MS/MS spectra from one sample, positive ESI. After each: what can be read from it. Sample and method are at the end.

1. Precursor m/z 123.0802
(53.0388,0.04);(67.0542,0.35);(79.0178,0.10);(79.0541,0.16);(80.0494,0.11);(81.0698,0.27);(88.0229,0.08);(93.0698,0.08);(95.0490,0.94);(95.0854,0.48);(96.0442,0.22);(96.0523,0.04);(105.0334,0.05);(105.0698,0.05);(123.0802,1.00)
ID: C8H11O+; most likely C8H10O as [M+H]+. No structure assigned. Eluted at 67 s.
Peaks: m/z 123.0802 C8H11O+ precursor | m/z 105.0698 C8H9+ (H2O lost) | m/z 95.0854 C7H11+ (CO lost) | m/z 95.0490 C6H7O+ (C2H4 lost) | m/z 93.0698 C7H9+ (CH2O lost) | m/z 81.0698 C6H9+ (C2H2O lost) | m/z 79.0541 C6H7+ (C2H4O lost) | m/z 79.0178 C5H3O+ (C3H8 lost) | m/z 67.0542 C5H7+ (C3H4O lost) | m/z 53.0388 C4H5+ (C4H6O lost)

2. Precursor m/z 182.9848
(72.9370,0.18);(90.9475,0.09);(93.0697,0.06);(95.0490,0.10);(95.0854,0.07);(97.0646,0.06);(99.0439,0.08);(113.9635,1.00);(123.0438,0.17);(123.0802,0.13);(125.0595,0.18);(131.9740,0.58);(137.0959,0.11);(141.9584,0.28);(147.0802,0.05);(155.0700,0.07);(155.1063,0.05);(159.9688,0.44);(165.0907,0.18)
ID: Reads as iron adduct ion (FeC5H7N2O2+). A better scan would help confirm this. Eluted at 67 s.

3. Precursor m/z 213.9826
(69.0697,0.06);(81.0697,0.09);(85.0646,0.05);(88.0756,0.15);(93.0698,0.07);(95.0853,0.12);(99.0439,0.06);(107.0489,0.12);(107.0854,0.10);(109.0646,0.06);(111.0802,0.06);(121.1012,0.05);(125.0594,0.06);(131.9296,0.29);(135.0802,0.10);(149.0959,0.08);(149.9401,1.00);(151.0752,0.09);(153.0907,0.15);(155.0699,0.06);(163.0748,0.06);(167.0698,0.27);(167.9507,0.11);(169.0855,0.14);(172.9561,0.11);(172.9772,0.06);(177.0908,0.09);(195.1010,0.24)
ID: Formula: undetermined. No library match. Eluted at 68 s.

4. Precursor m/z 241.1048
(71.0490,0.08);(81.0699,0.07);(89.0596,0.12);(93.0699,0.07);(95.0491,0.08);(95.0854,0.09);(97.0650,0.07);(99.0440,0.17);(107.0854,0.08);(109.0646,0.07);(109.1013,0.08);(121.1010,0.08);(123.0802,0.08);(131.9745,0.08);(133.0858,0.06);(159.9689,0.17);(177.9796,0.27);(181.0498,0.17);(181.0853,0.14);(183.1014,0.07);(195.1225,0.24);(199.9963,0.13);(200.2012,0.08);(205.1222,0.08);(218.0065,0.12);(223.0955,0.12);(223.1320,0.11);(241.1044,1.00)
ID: Tentative composition C10H18NaO5+. Eluted at 73 s.
Peaks: m/z 241.1044 C10H18NaO5+ precursor | m/z 183.1014 C10H15O3+ (H3NaO2 lost) | m/z 181.0853 C10H13O3+ (H5NaO2 lost) | m/z 133.0858 C6H13O3+ (C4H5NaO2 lost) | m/z 123.0802 C8H11O+ (C2H7NaO4 lost) | m/z 121.1010 C9H13+ (CH5NaO5 lost) | m/z 109.1013 C8H13+ (C2H5NaO5 lost) | m/z 109.0646 C7H9O+ (C3H9NaO4 lost) | m/z 107.0854 C8H11+ (C2H7NaO5 lost) | m/z 99.0440 C5H7O2+ (C5H11NaO3 lost) | m/z 97.0650 C6H9O+ (C4H9NaO4 lost) | m/z 95.0854 C7H11+ (C3H7NaO5 lost) | m/z 95.0491 C6H7O+ (C4H11NaO4 lost) | m/z 93.0699 C7H9+ (C3H9NaO5 lost) | m/z 89.0596 C4H9O2+ (C6H9NaO3 lost) | m/z 81.0699 C6H9+ (C4H9NaO5 lost) | m/z 71.0490 C4H7O+ (C6H11NaO4 lost)

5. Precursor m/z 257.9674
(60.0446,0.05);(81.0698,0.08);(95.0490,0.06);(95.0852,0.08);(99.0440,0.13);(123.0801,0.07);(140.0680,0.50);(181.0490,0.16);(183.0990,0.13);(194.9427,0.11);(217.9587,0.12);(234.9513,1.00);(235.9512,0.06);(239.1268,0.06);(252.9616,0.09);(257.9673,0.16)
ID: Formula: undetermined. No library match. Eluted at 67 s.

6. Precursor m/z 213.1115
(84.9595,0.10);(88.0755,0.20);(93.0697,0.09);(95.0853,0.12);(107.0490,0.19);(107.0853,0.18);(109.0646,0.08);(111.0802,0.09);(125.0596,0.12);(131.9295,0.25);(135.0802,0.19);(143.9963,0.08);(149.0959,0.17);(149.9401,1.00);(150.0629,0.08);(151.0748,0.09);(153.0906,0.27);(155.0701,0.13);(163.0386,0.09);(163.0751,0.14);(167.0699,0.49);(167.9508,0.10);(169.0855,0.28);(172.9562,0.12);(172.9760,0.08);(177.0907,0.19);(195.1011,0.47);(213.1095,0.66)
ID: Mass differences fit H2O to 195.1011, 2 H2O to 177.0907, C2H6O to 167.0699, C2H4O2 to 153.0906. Low-mass fragments fit 155.0701 C8H11O3+, 149.0959 C10H13O+, 135.0802 C9H11O+, 125.0596 C7H9O2+, 111.0802 C7H11O+, 109.0646 C7H9O+, 107.0853 C8H11+, 107.0490 C7H7O+, 95.0853 C7H11+, 93.0697 C7H9+, 88.0755 C4H10NO+. Formula: undetermined. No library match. Eluted at 71 s.

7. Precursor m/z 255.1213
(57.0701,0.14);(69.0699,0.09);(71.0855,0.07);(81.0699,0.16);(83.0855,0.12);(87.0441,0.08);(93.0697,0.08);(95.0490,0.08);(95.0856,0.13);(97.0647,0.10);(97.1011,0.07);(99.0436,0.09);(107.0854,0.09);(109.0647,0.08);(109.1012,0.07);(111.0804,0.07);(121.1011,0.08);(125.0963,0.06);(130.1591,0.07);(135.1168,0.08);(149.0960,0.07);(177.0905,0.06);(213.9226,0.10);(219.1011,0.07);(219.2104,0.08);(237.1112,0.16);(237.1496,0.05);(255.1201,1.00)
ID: Tentative composition C11H20NaO5+. This spectrum alone may not be enough to confirm it. Eluted at 79 s.
Peaks: m/z 255.1201 C11H20NaO5+ precursor | m/z 177.0905 C11H13O2+ (H7NaO3 lost) | m/z 149.0960 C10H13O+ (CH7NaO4 lost) | m/z 135.1168 C10H15+ (CH5NaO5 lost) | m/z 125.0963 C8H13O+ (C3H7NaO4 lost) | m/z 121.1011 C9H13+ (C2H7NaO5 lost) | m/z 111.0804 C7H11O+ (C4H9NaO4 lost) | m/z 109.1012 C8H13+ (C3H7NaO5 lost) | m/z 109.0647 C7H9O+ (C4H11NaO4 lost) | m/z 107.0854 C8H11+ (C3H9NaO5 lost) | m/z 99.0436 C5H7O2+ (C6H13NaO3 lost) | m/z 97.1011 C7H13+ (C4H7NaO5 lost) | m/z 97.0647 C6H9O+ (C5H11NaO4 lost) | m/z 95.0856 C7H11+ (C4H9NaO5 lost) | m/z 95.0490 C6H7O+ (C5H13NaO4 lost) | m/z 93.0697 C7H9+ (C4H11NaO5 lost) | m/z 87.0441 C4H7O2+ (C7H13NaO3 lost) | m/z 83.0855 C6H11+ (C5H9NaO5 lost) | m/z 81.0699 C6H9+ (C5H11NaO5 lost) | m/z 71.0855 C5H11+ (C6H9NaO5 lost) | m/z 69.0699 C5H9+ (C6H11NaO5 lost) | m/z 57.0701 C4H9+ (C7H11NaO5 lost)

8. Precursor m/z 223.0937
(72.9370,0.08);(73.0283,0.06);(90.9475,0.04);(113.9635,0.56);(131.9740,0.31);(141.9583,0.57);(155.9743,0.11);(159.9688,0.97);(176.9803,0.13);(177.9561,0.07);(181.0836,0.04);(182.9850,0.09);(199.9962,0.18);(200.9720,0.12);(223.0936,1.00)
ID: Tentative composition C10H16NaO4+. This ion alone may not settle the call. Much of the strong signal is not assigned to this ion. Eluted at 62 s.

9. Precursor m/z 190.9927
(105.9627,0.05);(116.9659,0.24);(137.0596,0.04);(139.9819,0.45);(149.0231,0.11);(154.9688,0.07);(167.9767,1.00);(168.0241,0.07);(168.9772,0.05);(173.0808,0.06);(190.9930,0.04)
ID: Likely inorganic or metal-containing ion. Eluted at 73 s.

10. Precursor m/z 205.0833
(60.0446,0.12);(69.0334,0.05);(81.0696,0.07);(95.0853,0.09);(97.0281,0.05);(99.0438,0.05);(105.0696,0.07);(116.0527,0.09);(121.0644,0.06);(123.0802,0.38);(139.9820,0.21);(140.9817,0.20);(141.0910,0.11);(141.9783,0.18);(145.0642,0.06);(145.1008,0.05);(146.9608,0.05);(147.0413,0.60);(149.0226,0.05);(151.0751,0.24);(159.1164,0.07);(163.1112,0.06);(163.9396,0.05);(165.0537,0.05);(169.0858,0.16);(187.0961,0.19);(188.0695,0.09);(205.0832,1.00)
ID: Tentative composition C10H14NaO3+. Eluted at 70 s.
Peaks: m/z 205.0832 C10H14NaO3+ precursor | m/z 169.0858 C9H13O3+ (CHNa lost) | m/z 151.0751 C9H11O2+ (CH3NaO lost) | m/z 147.0413 C7H8NaO2+ (C3H6O lost) | m/z 145.0642 C10H9O+ (H5NaO2 lost) | m/z 141.0910 C8H13O2+ (C2HNaO lost) | m/z 123.0802 C8H11O+ (C2H3NaO2 lost) | m/z 121.0644 C8H9O+ (C2H5NaO2 lost) | m/z 105.0696 C8H9+ (C2H5NaO3 lost) | m/z 99.0438 C5H7O2+ (C5H7NaO lost) | m/z 97.0281 C5H5O2+ (C5H9NaO lost) | m/z 95.0853 C7H11+ (C3H3NaO3 lost) | m/z 81.0696 C6H9+ (C4H5NaO3 lost) | m/z 69.0334 C4H5O+ (C6H9NaO2 lost)

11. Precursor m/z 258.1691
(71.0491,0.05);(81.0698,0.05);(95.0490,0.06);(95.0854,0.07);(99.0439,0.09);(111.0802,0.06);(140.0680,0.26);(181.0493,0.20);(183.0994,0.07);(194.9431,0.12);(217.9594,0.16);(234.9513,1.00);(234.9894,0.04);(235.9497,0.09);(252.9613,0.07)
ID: Tentative composition C13H24NO4+. Much of the strong signal is not assigned to this ion. Eluted at 66 s.

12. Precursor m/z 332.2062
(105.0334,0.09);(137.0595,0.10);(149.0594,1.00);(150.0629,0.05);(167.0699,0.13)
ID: C16H30NO6+; most likely C16H26O6 as [M+NH4]+. No structure assigned. A better scan would help confirm this. Eluted at 66 s.
Peaks: m/z 167.0699 C9H11O3+ (C7H19NO3 lost) | m/z 149.0594 C9H9O2+ (C7H21NO4 lost) | m/z 137.0595 C8H9O2+ (C8H21NO4 lost) | m/z 105.0334 C7H5O+

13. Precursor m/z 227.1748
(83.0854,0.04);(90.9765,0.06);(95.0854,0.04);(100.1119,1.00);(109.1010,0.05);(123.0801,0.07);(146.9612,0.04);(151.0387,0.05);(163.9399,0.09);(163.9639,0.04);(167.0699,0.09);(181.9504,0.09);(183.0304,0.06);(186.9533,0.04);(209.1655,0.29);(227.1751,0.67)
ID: Tentative composition C12H23N2O2+. Eluted at 73 s.
Peaks: m/z 227.1751 C12H23N2O2+ precursor | m/z 209.1655 C12H21N2O+ (H2O lost) | m/z 123.0801 C8H11O+ (C4H12N2O lost) | m/z 109.1010 C8H13+ (C4H10N2O2 lost) | m/z 100.1119 C6H14N+ (C6H9NO2 lost) | m/z 95.0854 C7H11+ (C5H12N2O2 lost) | m/z 83.0854 C6H11+ (C6H12N2O2 lost)

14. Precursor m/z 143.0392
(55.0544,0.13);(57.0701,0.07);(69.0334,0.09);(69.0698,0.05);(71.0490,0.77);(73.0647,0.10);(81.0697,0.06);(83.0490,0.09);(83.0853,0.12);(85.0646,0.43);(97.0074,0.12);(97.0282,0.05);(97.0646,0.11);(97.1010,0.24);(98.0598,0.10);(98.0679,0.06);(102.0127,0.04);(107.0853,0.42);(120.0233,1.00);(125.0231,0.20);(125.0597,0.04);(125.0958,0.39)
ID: Low-mass fragments fit 98.0598 C5H8NO+, 97.0646 C6H9O+, 83.0490 C5H7O+, 81.0697 C6H9+, 71.0490 C4H7O+, 69.0698 C5H9+, 69.0334 C4H5O+, 55.0544 C4H7+. Formula: undetermined. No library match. Eluted at 62 s.

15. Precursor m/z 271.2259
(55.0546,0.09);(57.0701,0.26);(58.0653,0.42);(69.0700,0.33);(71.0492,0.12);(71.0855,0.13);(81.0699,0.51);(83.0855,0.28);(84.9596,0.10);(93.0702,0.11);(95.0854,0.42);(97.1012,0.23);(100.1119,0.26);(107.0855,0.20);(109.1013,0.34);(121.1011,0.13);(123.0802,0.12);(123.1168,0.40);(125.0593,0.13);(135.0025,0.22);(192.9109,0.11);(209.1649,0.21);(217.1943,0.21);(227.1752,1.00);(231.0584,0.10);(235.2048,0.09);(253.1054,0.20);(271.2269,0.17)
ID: C16H31O3+; most likely C16H30O3 as [M+H]+. No structure assigned. Eluted at 67 s.
Peaks: m/z 271.2269 C16H31O3+ precursor | m/z 235.2048 C16H27O+ (2 H2O lost) | m/z 217.1943 C16H25+ (3 H2O lost) | m/z 125.0593 C7H9O2+ (C9H22O lost) | m/z 123.1168 C9H15+ (C7H16O3 lost) | m/z 123.0802 C8H11O+ (C8H20O2 lost) | m/z 121.1011 C9H13+ (C7H18O3 lost) | m/z 109.1013 C8H13+ (C8H18O3 lost) | m/z 107.0855 C8H11+ (C8H20O3 lost) | m/z 97.1012 C7H13+ (C9H18O3 lost) | m/z 95.0854 C7H11+ (C9H20O3 lost) | m/z 93.0702 C7H9+ (C9H22O3 lost) | m/z 83.0855 C6H11+ (C10H20O3 lost) | m/z 81.0699 C6H9+ (C10H22O3 lost) | m/z 71.0855 C5H11+ | m/z 71.0492 C4H7O+ | m/z 69.0700 C5H9+ | m/z 57.0701 C4H9+ | m/z 55.0546 C4H7+

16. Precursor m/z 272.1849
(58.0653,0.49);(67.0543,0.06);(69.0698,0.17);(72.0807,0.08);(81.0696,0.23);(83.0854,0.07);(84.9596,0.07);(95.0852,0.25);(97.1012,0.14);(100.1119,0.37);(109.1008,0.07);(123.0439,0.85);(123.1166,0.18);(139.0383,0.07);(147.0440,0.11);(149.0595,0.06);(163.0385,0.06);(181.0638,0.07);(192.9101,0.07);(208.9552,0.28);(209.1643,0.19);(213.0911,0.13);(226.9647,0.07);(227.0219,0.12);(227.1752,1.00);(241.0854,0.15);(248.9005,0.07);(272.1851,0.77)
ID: C14H26NO4+; most likely C14H25NO4 as [M+H]+. No structure assigned. Eluted at 67 s.
Peaks: m/z 272.1851 C14H26NO4+ precursor | m/z 149.0595 C9H9O2+ (C5H17NO2 lost) | m/z 147.0440 C9H7O2+ (C5H19NO2 lost) | m/z 139.0383 C7H7O3+ (C7H19NO lost) | m/z 123.1166 C9H15+ (C5H11NO4 lost) | m/z 123.0439 C7H7O2+ (C7H19NO2 lost) | m/z 109.1008 C8H13+ (C6H13NO4 lost) | m/z 100.1119 C6H14N+ (C8H12O4 lost) | m/z 97.1012 C7H13+ (C7H13NO4 lost) | m/z 95.0852 C7H11+ (C7H15NO4 lost) | m/z 83.0854 C6H11+ (C8H15NO4 lost) | m/z 81.0696 C6H9+ (C8H17NO4 lost) | m/z 72.0807 C4H10N+ | m/z 69.0698 C5H9+ | m/z 67.0543 C5H7+ | m/z 58.0653 C3H8N+
Structure candidates for C14H25NO4 [M+H]+, most likely first: CC1(C)CC(OC(=O)CCCC(=O)O)CC(C)(C)N1: 20% | COC(=O)CCC(=O)OC1CC(C)(C)NC(C)(C)C1: 16% | CC(CC(=O)OC1CC(C)(C)NC(C)(C)C1)C(=O)O: 3% | none of these: 61%

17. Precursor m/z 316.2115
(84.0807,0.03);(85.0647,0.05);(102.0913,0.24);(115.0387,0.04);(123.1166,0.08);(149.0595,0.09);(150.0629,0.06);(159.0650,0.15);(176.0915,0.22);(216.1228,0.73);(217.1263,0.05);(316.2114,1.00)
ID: Tentatively COC(=O)CCC(=O)OCCN1C(C)(C)CC(O)CC1(C)C (C16H29NO5, [M+H]+). Eluted at 82 s.
Peaks: m/z 316.2114 C16H30NO5+ precursor | m/z 216.1228 C10H18NO4+ (C6H12O lost) | m/z 176.0915 C7H14NO4+ (C9H16O lost) | m/z 159.0650 C7H11O4+ (C9H19NO lost) | m/z 149.0595 C9H9O2+ (C7H21NO3 lost) | m/z 123.1166 C9H15+ (C7H15NO5 lost) | m/z 115.0387 C5H7O3+ | m/z 102.0913 C5H12NO+ | m/z 85.0647 C5H9O+ | m/z 84.0807 C5H10N+
Structure candidates for C16H29NO5 [M+H]+, most likely first: COC(=O)CCC(=O)OCCN1C(C)(C)CC(O)CC1(C)C: 64% | C=C(CC(=O)OC)OOCCN1C(C)(C)CC(O)CC1(C)C: 6% | COC(=O)CCC(=O)OCCN1C(C)(C)CCC(O)C1(C)C: 3% | none of these: 27%

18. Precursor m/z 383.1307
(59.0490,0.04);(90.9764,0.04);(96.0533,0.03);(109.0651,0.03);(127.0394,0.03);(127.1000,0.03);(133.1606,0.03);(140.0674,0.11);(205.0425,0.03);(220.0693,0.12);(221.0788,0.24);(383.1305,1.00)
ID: Tentative composition C16H24NaO9+. Eluted at 70 s.

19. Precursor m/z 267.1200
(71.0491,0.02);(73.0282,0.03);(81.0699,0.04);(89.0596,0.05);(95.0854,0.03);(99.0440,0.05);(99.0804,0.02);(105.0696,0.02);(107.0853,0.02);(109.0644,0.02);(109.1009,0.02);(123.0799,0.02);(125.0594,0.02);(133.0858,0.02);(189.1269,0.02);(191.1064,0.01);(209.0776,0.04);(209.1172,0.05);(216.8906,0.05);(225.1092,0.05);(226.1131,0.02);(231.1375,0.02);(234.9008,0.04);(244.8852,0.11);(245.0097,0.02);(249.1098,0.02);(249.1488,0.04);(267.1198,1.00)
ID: C12H20NaO5+; most likely C12H20O5 as [M+Na]+. No structure assigned. Eluted at 66 s.
Peaks: m/z 267.1198 C12H20NaO5+ precursor | m/z 249.1098 C12H18NaO4+ (H2O lost) | m/z 225.1092 C10H18NaO4+ (C2H2O lost) | m/z 209.1172 C12H17O3+ (H3NaO2 lost) | m/z 209.0776 C9H14NaO4+ (C3H6O lost) | m/z 191.1064 C12H15O2+ (H5NaO3 lost) | m/z 133.0858 C6H13O3+ (C6H7NaO2 lost) | m/z 125.0594 C7H9O2+ (C5H11NaO3 lost) | m/z 123.0799 C8H11O+ (C4H9NaO4 lost) | m/z 109.1009 C8H13+ (C4H7NaO5 lost) | m/z 109.0644 C7H9O+ (C5H11NaO4 lost) | m/z 107.0853 C8H11+ (C4H9NaO5 lost) | m/z 105.0696 C8H9+ (C4H11NaO5 lost) | m/z 99.0804 C6H11O+ (C6H9NaO4 lost) | m/z 99.0440 C5H7O2+ (C7H13NaO3 lost) | m/z 95.0854 C7H11+ (C5H9NaO5 lost) | m/z 89.0596 C4H9O2+ (C8H11NaO3 lost) | m/z 81.0699 C6H9+ (C6H11NaO5 lost) | m/z 73.0282 C3H5O2+ (C9H15NaO3 lost) | m/z 71.0491 C4H7O+ (C8H13NaO4 lost)

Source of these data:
Source given for the study: built environment
Acquired on: Q Exactive
Preparation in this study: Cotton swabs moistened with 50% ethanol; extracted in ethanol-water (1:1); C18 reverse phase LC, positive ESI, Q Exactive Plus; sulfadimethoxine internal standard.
Extract: 50% ethanol
Setting: office building
Surface location: door_handle_labOrOffice
Method: C18 positive ESI Q Exactive Plus
Material: metal surface swab
Project: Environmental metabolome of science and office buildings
Keywords: built environment
